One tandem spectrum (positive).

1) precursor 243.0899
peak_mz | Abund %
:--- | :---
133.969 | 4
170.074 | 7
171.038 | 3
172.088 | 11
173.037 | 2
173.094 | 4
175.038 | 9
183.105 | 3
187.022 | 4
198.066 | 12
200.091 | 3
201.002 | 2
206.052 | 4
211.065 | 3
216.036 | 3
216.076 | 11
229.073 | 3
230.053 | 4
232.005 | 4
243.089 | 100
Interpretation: Tentatively lumichrome, Cc1cc2nc3[nH]c(=O)[nH]c(=O)c3nc2cc1C or a related isomer (C12H10N4O2, [M+H]+). Retention 268 s.

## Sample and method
Species: Mus musculus
Acquired on: Bruker impact HD (Q-TOF)
Material: maternal liver
Time: embryonic day 17.5
Title: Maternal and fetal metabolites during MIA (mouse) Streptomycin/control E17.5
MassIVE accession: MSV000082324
